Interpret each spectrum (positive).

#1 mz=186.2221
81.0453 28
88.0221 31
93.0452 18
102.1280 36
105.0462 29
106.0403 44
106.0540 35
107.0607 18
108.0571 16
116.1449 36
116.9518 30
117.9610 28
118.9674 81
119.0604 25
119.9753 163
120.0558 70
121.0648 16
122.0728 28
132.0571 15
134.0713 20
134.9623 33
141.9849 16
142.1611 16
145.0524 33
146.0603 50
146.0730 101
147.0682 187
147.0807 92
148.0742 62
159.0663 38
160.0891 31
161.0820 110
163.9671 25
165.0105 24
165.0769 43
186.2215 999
Best ion formula, uncertain: C12H28N+. Possibly formed in the source. tR 10.4 min.

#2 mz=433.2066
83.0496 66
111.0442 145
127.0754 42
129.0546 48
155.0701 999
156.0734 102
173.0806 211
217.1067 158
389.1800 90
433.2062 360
Tentatively 1,4,7,14,17,20-hexaoxacyclohexacosane-8,13,21,26-tetrone, O=C1CCCCC(=O)OCCOCCOC(=O)CCCCC(=O)OCCOCCO1 (C20H32O10, [M+H]+). Class: Carboxylic acids and derivatives. (p = 0.67). tR 10.3 min.
Ranked candidates for C20H32O10 [M+H]+: 1,4,7,14,17,20-hexaoxacyclohexacosane-8,13,21,26-tetrone, O=C1CCCCC(=O)OCCOCCOC(=O)CCCCC(=O)OCCOCCO1: 0.67; something else: 0.33
Annotated peaks: 83.0496: C5H7O+; 111.0442: C6H7O2+; 127.0754: C7H11O2+; 129.0546: C6H9O3+; 173.0806: C8H13O4+; 217.1067: C10H17O5+; 389.1800: C18H29O9+ loss of C2H4O; 433.2062: C20H33O10+ precursor

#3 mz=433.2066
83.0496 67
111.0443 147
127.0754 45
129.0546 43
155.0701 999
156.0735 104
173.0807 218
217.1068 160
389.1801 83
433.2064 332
Tentatively 1,4,7,14,17,20-hexaoxacyclohexacosane-8,13,21,26-tetrone, O=C1CCCCC(=O)OCCOCCOC(=O)CCCCC(=O)OCCOCCO1 (C20H32O10, [M+H]+). (p = 0.67). tR 10.4 min.
Ranked candidates for C20H32O10 [M+H]+: 1,4,7,14,17,20-hexaoxacyclohexacosane-8,13,21,26-tetrone, O=C1CCCCC(=O)OCCOCCOC(=O)CCCCC(=O)OCCOCCO1: 0.67; something else: 0.33
Annotated peaks: 83.0496: C5H7O+; 111.0443: C6H7O2+; 127.0754: C7H11O2+; 129.0546: C6H9O3+; 173.0807: C8H13O4+; 217.1068: C10H17O5+; 389.1801: C18H29O9+ loss of C2H4O; 433.2064: C20H33O10+ precursor

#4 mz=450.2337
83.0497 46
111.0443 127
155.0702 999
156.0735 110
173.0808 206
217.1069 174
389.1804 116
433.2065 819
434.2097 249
[M+NH4]+ of C20H32O10, probably 1,4,7,14,17,20-hexaoxacyclohexacosane-8,13,21,26-tetrone, O=C1CCCCC(=O)OCCOCCOC(=O)CCCCC(=O)OCCOCCO1. (p = 0.74). tR 10.5 min.
Ranked candidates for C20H32O10 [M+NH4]+: 1,4,7,14,17,20-hexaoxacyclohexacosane-8,13,21,26-tetrone, O=C1CCCCC(=O)OCCOCCOC(=O)CCCCC(=O)OCCOCCO1: 0.74; something else: 0.26
Annotated peaks: 83.0497: C5H7O+; 111.0443: C6H7O2+; 173.0808: C8H13O4+; 217.1069: C10H17O5+; 389.1804: C18H29O9+ loss of C2H7NO; 433.2065: C20H33O10+ loss of NH3

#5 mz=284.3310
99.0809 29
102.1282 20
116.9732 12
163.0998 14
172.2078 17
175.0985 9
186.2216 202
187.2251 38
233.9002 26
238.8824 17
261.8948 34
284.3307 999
Best ion formula, uncertain: C19H42N+. This scan alone may not settle the call. (p = 0.75). tR 10.6 min.
Annotated peaks: 102.1282: C6H16N+ loss of C13H26; 172.2078: C11H26N+ loss of C8H16; 186.2216: C12H28N+ loss of C7H14; 284.3307: C19H42N+ precursor

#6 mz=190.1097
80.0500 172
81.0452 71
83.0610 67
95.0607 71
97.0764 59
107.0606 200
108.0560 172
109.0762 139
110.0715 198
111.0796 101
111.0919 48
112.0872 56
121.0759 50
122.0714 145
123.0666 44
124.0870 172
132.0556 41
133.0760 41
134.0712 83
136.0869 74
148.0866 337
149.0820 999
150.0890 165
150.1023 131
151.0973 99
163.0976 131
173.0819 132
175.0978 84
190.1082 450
Best ion formula, uncertain: C9H12N5+. (p = 0.88). tR 10.3 min.
Annotated peaks: 80.0500: C5H6N+ loss of C4H6N4; 81.0452: C4H5N2+ loss of C5H7N3; 83.0610: C4H7N2+ loss of C5H5N3; 95.0607: C5H7N2+ loss of C4H5N3; 97.0764: C5H9N2+ loss of C4H3N3; 107.0606: C6H7N2+ loss of C3H5N3; 108.0560: C5H6N3+ loss of C4H6N2; 109.0762: C6H9N2+ loss of C3H3N3; 110.0715: C5H8N3+ loss of C4H4N2; 112.0872: C5H10N3+ loss of C4H2N2; 121.0759: C7H9N2+ loss of C2H3N3; 122.0714: C6H8N3+ loss of C3H4N2; 123.0666: C5H7N4+ loss of C4H5N; 124.0870: C6H10N3+ loss of C3H2N2; 132.0556: C7H6N3+ loss of C2H6N2; 133.0760: C8H9N2+ loss of CH3N3; 134.0712: C7H8N3+ loss of C2H4N2; 136.0869: C7H10N3+ loss of C2H2N2; 148.0866: C8H10N3+ loss of CH2N2; 149.0820: C7H9N4+ loss of C2H3N; 150.1023: C8H12N3+ loss of CN2; 151.0973: C7H11N4+ loss of C2HN; 163.0976: C8H11N4+ loss of HCN; 173.0819: C9H9N4+ loss of NH3; 190.1082: C9H12N5+ precursor

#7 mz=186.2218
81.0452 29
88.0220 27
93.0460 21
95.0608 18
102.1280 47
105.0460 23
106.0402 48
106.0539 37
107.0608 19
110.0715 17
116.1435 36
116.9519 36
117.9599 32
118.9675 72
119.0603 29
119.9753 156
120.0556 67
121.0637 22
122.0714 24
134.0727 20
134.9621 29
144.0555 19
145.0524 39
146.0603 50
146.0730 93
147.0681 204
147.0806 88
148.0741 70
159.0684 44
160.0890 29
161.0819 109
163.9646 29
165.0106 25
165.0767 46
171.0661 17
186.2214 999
Best ion formula, uncertain: C12H28N+. Possibly formed in the source. tR 10.3 min.

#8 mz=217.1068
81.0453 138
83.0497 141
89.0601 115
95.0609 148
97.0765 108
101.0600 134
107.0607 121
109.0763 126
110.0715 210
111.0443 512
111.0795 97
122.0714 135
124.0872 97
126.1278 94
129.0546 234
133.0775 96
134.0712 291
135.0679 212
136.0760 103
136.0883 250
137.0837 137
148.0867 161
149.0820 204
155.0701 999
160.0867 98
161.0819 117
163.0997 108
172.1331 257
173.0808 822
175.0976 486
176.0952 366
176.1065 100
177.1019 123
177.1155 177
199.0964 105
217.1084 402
Best ion formula, uncertain: C9H14N4NaO+. (p = 0.65). tR 10.6 min.
Annotated peaks: 81.0453: C4H5N2+ loss of C5H9N2NaO; 83.0497: C5H7O+ loss of C4H7N4Na; 95.0609: C5H7N2+ loss of C4H7N2NaO; 97.0765: C5H9N2+ loss of C4H5N2NaO; 107.0607: C6H7N2+ loss of C3H7N2NaO; 109.0763: C6H9N2+ loss of C3H5N2NaO; 110.0715: C5H8N3+ loss of C4H6NNaO; 122.0714: C6H8N3+ loss of C3H6NNaO; 124.0872: C6H10N3+ loss of C3H4NNaO; 133.0775: C8H9N2+ loss of CH5N2NaO; 134.0712: C7H8N3+ loss of C2H6NNaO; 135.0679: C6H7N4+ loss of C3H7NaO; 136.0760: C8H10NO+ loss of CH4N3Na; 136.0883: C7H10N3+ loss of C2H4NNaO; 163.0997: C8H11N4+ loss of CH3NaO; 177.1155: C9H13N4+ loss of HNaO; 199.0964: C9H12N4Na+ loss of H2O; 217.1084: C9H14N4NaO+ precursor

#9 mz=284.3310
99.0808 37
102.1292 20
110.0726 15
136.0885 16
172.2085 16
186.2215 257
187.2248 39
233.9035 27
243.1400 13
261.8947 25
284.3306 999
Best ion formula, uncertain: C19H42N+. This scan alone may not settle the call. (p = 0.75). tR 10.5 min.
Annotated peaks: 102.1292: C6H16N+ loss of C13H26; 172.2085: C11H26N+ loss of C8H16; 186.2215: C12H28N+ loss of C7H14; 284.3306: C19H42N+ precursor

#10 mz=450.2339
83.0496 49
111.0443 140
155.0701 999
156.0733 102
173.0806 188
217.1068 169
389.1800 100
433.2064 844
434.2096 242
[M+NH4]+ of C20H32O10, probably 1,4,7,14,17,20-hexaoxacyclohexacosane-8,13,21,26-tetrone, O=C1CCCCC(=O)OCCOCCOC(=O)CCCCC(=O)OCCOCCO1. Class: Carboxylic acids and derivatives. (p = 0.74). tR 10.4 min.
Ranked candidates for C20H32O10 [M+NH4]+: 1,4,7,14,17,20-hexaoxacyclohexacosane-8,13,21,26-tetrone, O=C1CCCCC(=O)OCCOCCOC(=O)CCCCC(=O)OCCOCCO1: 0.74; something else: 0.26
Annotated peaks: 83.0496: C5H7O+; 111.0443: C6H7O2+; 173.0806: C8H13O4+; 217.1068: C10H17O5+; 389.1800: C18H29O9+ loss of C2H7NO; 433.2064: C20H33O10+ loss of NH3

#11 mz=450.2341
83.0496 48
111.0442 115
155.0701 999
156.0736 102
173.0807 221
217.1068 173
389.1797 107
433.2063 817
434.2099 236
[M+NH4]+ of C20H32O10, probably 1,4,7,14,17,20-hexaoxacyclohexacosane-8,13,21,26-tetrone, O=C1CCCCC(=O)OCCOCCOC(=O)CCCCC(=O)OCCOCCO1. (p = 0.74). tR 10.3 min.
Ranked candidates for C20H32O10 [M+NH4]+: 1,4,7,14,17,20-hexaoxacyclohexacosane-8,13,21,26-tetrone, O=C1CCCCC(=O)OCCOCCOC(=O)CCCCC(=O)OCCOCCO1: 0.74; something else: 0.26
Annotated peaks: 83.0496: C5H7O+; 111.0442: C6H7O2+; 173.0807: C8H13O4+; 217.1068: C10H17O5+; 389.1797: C18H29O9+ loss of C2H7NO; 433.2063: C20H33O10+ loss of NH3

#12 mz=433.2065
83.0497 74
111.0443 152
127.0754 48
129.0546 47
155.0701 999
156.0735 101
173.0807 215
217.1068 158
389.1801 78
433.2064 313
Tentatively 1,4,7,14,17,20-hexaoxacyclohexacosane-8,13,21,26-tetrone, O=C1CCCCC(=O)OCCOCCOC(=O)CCCCC(=O)OCCOCCO1 (C20H32O10, [M+H]+). (p = 0.67). tR 10.7 min.
Ranked candidates for C20H32O10 [M+H]+: 1,4,7,14,17,20-hexaoxacyclohexacosane-8,13,21,26-tetrone, O=C1CCCCC(=O)OCCOCCOC(=O)CCCCC(=O)OCCOCCO1: 0.67; something else: 0.33
Annotated peaks: 83.0497: C5H7O+; 111.0443: C6H7O2+; 127.0754: C7H11O2+; 129.0546: C6H9O3+; 173.0807: C8H13O4+; 217.1068: C10H17O5+; 389.1801: C18H29O9+ loss of C2H4O; 433.2064: C20H33O10+ precursor

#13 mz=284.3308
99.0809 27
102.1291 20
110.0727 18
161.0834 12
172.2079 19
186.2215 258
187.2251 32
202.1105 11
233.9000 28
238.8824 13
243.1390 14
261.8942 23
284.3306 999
Best ion formula, uncertain: C19H42N+. This scan alone may not settle the call. (p = 0.76). tR 10.4 min.
Annotated peaks: 102.1291: C6H16N+ loss of C13H26; 172.2079: C11H26N+ loss of C8H16; 186.2215: C12H28N+ loss of C7H14; 284.3306: C19H42N+ precursor

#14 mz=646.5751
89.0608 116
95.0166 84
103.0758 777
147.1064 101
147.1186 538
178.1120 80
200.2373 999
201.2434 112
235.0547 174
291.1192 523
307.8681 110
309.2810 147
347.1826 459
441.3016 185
Best ion formula, uncertain: C41H76NO4+. This scan alone may not settle the call. (p = 0.68). tR 10.6 min.
Annotated peaks: 103.0758: C5H11O2+; 147.1186: C11H15+; 200.2373: C13H30N+; 309.2810: C20H37O2+

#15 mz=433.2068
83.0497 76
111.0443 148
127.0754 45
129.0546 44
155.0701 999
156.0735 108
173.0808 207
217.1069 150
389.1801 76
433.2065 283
Tentatively 1,4,7,14,17,20-hexaoxacyclohexacosane-8,13,21,26-tetrone, O=C1CCCCC(=O)OCCOCCOC(=O)CCCCC(=O)OCCOCCO1 (C20H32O10, [M+H]+). (p = 0.67). tR 10.6 min.
Ranked candidates for C20H32O10 [M+H]+: 1,4,7,14,17,20-hexaoxacyclohexacosane-8,13,21,26-tetrone, O=C1CCCCC(=O)OCCOCCOC(=O)CCCCC(=O)OCCOCCO1: 0.67; something else: 0.33
Annotated peaks: 83.0497: C5H7O+; 111.0443: C6H7O2+; 127.0754: C7H11O2+; 129.0546: C6H9O3+; 173.0808: C8H13O4+; 217.1069: C10H17O5+; 389.1801: C18H29O9+ loss of C2H4O; 433.2065: C20H33O10+ precursor

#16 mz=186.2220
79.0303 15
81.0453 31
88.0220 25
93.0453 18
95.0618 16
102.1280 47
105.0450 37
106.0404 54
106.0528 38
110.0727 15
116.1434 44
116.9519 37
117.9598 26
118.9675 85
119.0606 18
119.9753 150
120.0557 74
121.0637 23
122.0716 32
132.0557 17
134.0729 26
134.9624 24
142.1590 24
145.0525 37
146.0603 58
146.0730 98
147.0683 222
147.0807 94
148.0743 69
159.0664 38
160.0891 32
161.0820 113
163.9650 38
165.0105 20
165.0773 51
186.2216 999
Best ion formula, uncertain: C12H28N+. Possibly formed in the source. tR 10.5 min.

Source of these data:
Source: Homo sapiens
Mass spectrometer: Q Exactive
Study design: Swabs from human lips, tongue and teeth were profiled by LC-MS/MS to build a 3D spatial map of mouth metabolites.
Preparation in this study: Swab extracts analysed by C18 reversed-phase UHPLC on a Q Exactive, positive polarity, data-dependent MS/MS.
Material: mouth swab
Method: C18 RP-UHPLC, Q Exactive, positive mode
Dataset: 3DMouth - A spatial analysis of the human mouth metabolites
